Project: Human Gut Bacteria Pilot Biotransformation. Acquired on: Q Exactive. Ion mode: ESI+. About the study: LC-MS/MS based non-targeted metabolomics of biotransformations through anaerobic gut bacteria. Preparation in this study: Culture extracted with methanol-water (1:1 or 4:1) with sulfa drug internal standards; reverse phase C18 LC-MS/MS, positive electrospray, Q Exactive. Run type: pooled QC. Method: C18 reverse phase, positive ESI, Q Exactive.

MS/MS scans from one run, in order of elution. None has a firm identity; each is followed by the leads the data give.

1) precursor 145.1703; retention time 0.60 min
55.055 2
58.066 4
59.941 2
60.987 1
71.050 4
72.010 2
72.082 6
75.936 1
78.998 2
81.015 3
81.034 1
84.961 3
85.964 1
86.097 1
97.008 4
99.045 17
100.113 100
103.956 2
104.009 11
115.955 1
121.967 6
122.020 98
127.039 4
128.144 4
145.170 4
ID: Precursor loses C2H7N to 100.113. Ion C8H21N2+, likely [M+H]+ of C8H20N2; structure open. Much of the strong signal is not assigned to this ion.

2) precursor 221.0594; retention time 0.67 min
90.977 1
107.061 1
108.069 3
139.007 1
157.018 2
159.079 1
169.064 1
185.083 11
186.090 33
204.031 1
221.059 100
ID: Precursor loses HCl to 185.083. Ion C10H10ClN4+, likely [M+H]+ of C10H9ClN4; structure open. Estimated probability 0.76.
Candidates for C10H9ClN4 [M+H]+, with the chance of each: 22% 4-N-(6-chloropyridazin-3-yl)benzene-1,4-diamine, Nc1ccc(Nc2ccc(Cl)nn2)cc1; 3% Nc1ccc(Nc2nccc(Cl)n2)cc1 (in silico); 75% none of these

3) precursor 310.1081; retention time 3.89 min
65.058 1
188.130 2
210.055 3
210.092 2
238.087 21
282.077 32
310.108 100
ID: Precursor loses C2H4 to 282.077. Main product ions: 282.077 C16H12NO4+, 238.087 C15H12NO2+. Best ion formula, uncertain: C18H16NO4+. Estimated probability 0.58.

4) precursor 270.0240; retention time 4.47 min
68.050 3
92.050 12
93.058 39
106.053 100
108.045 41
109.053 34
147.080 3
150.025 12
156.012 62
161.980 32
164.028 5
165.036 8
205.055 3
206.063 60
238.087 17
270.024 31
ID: Small ions: 108.045 C6H6NO+.

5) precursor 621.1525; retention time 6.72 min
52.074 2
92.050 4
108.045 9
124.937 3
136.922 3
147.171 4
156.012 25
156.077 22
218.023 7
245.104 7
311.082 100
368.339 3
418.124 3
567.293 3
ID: Possibly a dimer of the ion at 311.082. Small ions: 156.077 C6H10N3O2+, 108.045 C6H6NO+.

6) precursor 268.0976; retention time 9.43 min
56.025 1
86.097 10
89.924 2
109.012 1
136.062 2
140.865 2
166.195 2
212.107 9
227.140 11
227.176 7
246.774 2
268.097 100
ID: Best ion formula, uncertain: C16H14NO3+.

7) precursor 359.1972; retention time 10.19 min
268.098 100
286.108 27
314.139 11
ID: Precursor loses C2H7N to 314.139. Best ion formula, uncertain: C20H27N2O4+. Much of the strong signal is not assigned to this ion.

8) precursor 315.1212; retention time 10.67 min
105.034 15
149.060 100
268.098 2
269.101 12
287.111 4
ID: Ion C16H20NaO5+, likely [M+Na]+ of C16H20O5; structure open. This scan alone may not settle the call. Estimated probability 0.73.
Candidates for C16H20O5 [M+Na]+, with the chance of each: 31% 2-[2-(2-prop-2-ynoxyethoxy)ethoxy]ethyl benzoate, C#CCOCCOCCOCCOC(=O)c1ccccc1; 69% none of these
